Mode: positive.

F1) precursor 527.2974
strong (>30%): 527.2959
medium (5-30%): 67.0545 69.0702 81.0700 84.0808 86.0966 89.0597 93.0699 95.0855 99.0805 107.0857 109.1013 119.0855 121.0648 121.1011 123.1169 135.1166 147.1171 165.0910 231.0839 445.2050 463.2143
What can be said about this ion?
Fragments with one fitting formula: 147.1171 C11H15+, 135.1166 C10H15+, 123.1169 C9H15+, 121.1011 C9H13+, 119.0855 C9H11+, 109.1013 C8H13+, 107.0857 C8H11+, 99.0805 C6H11O+, 95.0855 C7H11+, 93.0699 C7H9+, 89.0597 C4H9O2+, 86.0966 C5H12N+, 84.0808 C5H10N+, 81.0700 C6H9+, 69.0702 C5H9+, 67.0545 C5H7+. Possible markers: 89.0597 (polyethylene glycol unit), 86.0966 (leucine or isoleucine immonium), 84.0808 (lysine or pipecolate immonium). Retention time: 320 s.

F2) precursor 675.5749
strong (>30%): 199.1691 [C12H23O2+] 349.2827
medium (5-30%): 89.0597 133.0858 200.1725 299.1997 350.2854
What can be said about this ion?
C38H76N4NaO4+; most likely C19H38N2O2 as [2M+Na]+. No structure assigned. This ion alone may not settle the call. Retention time: 358 s.

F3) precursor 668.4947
strong (>30%): 171.1380 [C10H19O2+] 199.1693 [C12H23O2+]
medium (5-30%): 59.0496 [C3H7O+]
weak (<5%): 57.0703 [C4H9+] 200.1726
Identity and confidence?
Tentatively CCCCCCCCCC(=O)OCCOCCOCCOCCOCCOCCOCCOCCOC(=O)CCCCCCC (C34H66O11, [M+NH4]+). Retention time: 488 s.
Ranked candidates for C34H66O11 [M+NH4]+: CCCCCCCCCC(=O)OCCOCCOCCOCCOCCOCCOCCOCCOC(=O)CCCCCCC, p=52% | CCCCCCCCCC(=O)OCCOCCOCCOCCOCCOCCOCCOCCOC(=O)C(CC)CCCC, p=18% | not listed, p=30%

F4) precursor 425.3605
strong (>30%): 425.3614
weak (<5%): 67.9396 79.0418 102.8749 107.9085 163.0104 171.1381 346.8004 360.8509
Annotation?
Ion formula probably C24H50NaO4+. This ion alone may not settle the call. Retention time: 545 s.

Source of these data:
Source: Homo sapiens
Instrument: Q Exactive
Study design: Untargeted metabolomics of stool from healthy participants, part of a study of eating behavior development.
Sample metadata: method: C18 RP-UHPLC, Q Exactive, positive mode; material: stool; clinical group: healthy; extract: ethanol-water (9:1)
Project: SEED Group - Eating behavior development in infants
